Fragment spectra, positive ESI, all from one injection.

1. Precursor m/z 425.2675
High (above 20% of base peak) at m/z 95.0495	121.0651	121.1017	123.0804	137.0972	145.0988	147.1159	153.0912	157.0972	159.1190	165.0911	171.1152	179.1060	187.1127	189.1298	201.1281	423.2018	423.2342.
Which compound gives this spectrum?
Best ion formula, uncertain: C27H37O4+. RT 3.8 min.

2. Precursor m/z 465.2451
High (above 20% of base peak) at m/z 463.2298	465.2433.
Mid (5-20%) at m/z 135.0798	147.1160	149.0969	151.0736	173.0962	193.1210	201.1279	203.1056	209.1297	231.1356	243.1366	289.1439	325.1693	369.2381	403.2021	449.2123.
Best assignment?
Main product ions: 449.2123 C22H34NaO8+, 173.0962 C12H13O+, 147.1160 C11H15+. Best ion formula, uncertain: C23H38NaO8+. (p = 0.59). RT 3.8 min.

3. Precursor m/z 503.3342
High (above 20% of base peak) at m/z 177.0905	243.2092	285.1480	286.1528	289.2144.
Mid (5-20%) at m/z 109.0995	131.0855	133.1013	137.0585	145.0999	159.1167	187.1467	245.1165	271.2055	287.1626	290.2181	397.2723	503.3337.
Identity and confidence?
Composition C30H47O6+; not identified further. This scan alone may not settle the call. (p = 0.93). RT 3.8 min.

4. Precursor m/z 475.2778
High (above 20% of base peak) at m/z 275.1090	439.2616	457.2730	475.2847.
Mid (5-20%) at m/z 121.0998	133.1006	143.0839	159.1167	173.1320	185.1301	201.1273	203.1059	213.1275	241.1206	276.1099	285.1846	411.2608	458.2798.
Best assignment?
Neutral losses: CH2O2 + H2O to 411.2608. By mass alone: 173.1320 C13H17+, 159.1167 C12H15+, 133.1006 C10H13+. RT 3.9 min.

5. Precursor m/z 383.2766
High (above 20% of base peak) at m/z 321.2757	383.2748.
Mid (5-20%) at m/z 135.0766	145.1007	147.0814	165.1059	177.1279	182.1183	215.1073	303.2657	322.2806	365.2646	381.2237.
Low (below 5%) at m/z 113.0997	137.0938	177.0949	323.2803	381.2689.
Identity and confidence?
Best ion formula, uncertain: C20H40NaO5+. This ion alone may not settle the call. (p = 0.80). RT 4.5 min.

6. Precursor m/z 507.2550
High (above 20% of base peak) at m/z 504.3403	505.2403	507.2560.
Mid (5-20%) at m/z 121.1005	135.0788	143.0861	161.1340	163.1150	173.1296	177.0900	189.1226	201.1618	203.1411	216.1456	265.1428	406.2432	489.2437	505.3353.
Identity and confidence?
Best ion formula, uncertain: C27H39O9+. This scan alone may not settle the call. RT 3.8 min.

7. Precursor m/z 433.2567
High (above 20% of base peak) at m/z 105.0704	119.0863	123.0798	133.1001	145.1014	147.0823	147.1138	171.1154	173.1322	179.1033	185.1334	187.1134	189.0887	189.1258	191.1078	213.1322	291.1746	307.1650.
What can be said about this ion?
Composition C25H37O6+; not identified further. This scan alone may not settle the call. RT 3.8 min.

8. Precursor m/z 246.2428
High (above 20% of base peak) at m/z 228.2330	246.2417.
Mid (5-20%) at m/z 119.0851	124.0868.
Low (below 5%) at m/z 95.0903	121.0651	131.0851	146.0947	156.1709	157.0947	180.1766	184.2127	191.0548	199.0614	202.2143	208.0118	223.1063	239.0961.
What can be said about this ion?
Best ion formula, uncertain: C14H32NO2+. RT 4.3 min.

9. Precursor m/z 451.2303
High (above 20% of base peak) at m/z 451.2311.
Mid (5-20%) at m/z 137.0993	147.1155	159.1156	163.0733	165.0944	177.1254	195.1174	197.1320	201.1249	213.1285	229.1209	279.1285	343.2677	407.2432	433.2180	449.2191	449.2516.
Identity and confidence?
Best ion formula, uncertain: C24H35O8+. This scan alone may not settle the call. RT 3.9 min.

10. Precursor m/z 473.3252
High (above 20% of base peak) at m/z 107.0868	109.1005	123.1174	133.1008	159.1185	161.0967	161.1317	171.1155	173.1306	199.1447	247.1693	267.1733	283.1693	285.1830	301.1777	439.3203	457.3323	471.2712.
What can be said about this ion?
Composition C29H45O5+; not identified further. This scan alone may not settle the call. (p = 0.91). RT 4.5 min.

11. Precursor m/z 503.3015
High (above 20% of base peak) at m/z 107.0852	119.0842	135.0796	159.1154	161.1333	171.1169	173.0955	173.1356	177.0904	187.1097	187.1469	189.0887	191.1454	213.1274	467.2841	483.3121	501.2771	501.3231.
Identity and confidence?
Best ion formula, uncertain: C29H43O7+. This scan alone may not settle the call. RT 4.3 min.

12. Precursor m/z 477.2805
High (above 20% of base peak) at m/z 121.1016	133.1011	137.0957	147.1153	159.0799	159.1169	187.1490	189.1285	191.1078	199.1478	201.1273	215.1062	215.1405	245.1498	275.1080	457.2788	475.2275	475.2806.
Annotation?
Best ion formula, uncertain: C25H42NaO7+. This scan alone may not settle the call. (p = 0.73). RT 3.9 min.

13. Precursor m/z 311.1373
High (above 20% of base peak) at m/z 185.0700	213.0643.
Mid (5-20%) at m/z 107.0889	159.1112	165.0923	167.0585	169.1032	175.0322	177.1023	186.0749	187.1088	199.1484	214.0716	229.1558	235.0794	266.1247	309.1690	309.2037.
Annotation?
Best ion formula, uncertain: C18H19N2O3+. This scan alone may not settle the call. (p = 0.76). RT 4.3 min.

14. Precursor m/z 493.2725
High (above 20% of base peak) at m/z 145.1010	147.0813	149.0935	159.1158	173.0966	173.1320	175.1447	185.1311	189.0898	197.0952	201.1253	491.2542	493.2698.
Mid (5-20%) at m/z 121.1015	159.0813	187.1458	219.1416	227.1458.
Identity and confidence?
By mass alone: 173.1320 C13H17+, 145.1010 C11H13+, 121.1015 C9H13+. RT 3.9 min.

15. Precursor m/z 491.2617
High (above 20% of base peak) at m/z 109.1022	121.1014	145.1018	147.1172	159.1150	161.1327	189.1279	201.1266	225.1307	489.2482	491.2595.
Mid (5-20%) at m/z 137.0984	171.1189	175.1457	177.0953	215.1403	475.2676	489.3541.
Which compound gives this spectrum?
Best ion formula, uncertain: C25H40NaO8+. This scan alone may not settle the call. (p = 0.82). RT 4.1 min.

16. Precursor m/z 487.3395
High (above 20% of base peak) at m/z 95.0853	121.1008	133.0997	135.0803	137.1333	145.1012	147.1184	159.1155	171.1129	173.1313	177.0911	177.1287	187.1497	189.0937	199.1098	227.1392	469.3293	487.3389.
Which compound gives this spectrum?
Assigned ions: 469.3293 C30H45O4+, 173.1313 C13H17+. Best ion formula, uncertain: C30H47O5+. RT 4.4 min.

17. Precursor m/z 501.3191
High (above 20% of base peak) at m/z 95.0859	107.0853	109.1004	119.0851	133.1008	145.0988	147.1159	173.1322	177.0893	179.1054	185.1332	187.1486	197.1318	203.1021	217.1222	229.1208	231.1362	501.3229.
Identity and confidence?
Fragment formulas: 173.1322 C13H17+, 147.1159 C11H15+, 133.1008 C10H13+. Best ion formula, uncertain: C30H45O6+. (p = 0.82). RT 4.3 min.

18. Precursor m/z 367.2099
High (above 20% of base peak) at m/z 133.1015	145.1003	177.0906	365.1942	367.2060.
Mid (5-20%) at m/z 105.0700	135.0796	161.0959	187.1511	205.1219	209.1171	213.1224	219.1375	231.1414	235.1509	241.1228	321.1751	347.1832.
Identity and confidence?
Peaks explained: 177.0906 C11H13O2+, 145.1003 C11H13+, 133.1015 C10H13+. Best ion formula, uncertain: C20H31O6+. RT 3.7 min.

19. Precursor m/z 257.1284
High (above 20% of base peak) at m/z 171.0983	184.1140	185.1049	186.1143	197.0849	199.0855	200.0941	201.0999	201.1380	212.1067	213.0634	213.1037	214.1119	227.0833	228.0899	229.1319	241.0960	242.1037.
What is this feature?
Composition C15H17N2O2+; not identified further. This scan alone may not settle the call. RT 4.3 min.

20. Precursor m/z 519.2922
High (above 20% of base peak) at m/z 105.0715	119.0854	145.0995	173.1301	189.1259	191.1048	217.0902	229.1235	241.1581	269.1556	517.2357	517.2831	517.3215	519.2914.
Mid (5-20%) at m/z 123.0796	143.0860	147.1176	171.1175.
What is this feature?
Best ion formula, uncertain: C27H44NaO8+. RT 4.3 min.

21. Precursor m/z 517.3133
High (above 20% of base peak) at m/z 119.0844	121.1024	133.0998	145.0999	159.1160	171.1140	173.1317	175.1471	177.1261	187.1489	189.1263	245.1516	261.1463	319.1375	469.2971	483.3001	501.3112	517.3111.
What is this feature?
Best ion formula, uncertain: C28H46NaO7+. This scan alone may not settle the call. (p = 0.87). RT 4.0 min.

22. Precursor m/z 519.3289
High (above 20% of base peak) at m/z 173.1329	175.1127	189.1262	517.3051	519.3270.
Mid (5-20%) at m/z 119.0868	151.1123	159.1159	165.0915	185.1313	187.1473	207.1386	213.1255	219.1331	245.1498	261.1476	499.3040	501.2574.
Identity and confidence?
Best ion formula, uncertain: C28H48NaO7+. This scan alone may not settle the call. (p = 0.81). RT 3.8 min.

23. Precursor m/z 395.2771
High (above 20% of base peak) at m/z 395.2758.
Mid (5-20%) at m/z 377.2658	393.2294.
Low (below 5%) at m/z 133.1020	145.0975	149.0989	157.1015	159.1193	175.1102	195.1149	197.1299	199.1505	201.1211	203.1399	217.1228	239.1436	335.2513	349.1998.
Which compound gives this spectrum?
Composition C21H40NaO5+; not identified further. This ion alone may not settle the call. RT 4.1 min.

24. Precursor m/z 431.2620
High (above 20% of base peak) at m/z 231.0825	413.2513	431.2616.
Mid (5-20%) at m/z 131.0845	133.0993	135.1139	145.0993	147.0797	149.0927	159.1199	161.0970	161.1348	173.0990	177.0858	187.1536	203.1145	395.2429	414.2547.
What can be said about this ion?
Likely formula C20H40O8 ([M+Na]+, ion C20H40NaO8+). This scan alone may not settle the call. (p = 0.82). RT 3.9 min.

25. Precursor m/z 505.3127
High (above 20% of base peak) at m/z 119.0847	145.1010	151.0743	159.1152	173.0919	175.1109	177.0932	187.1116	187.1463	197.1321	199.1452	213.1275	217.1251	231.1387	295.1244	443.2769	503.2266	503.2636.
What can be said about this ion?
Main product ions: 231.1387 C15H19O2+, 197.1321 C15H17+, 187.1116 C13H15O+, 175.1109 C12H15O+, 151.0743 C9H11O2+, 145.1010 C11H13+. Best ion formula, uncertain: C27H46NaO7+. (p = 0.59). RT 4.1 min.

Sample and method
Organism or sample type: Atta texana
Acquired on: maXis
Method: C18 reversed phase LC, maXis Q-TOF, ESI positive
Setting: fungus garden layer B
Material: fungus garden
Extract: dichloromethane-methanol (2:1)
Data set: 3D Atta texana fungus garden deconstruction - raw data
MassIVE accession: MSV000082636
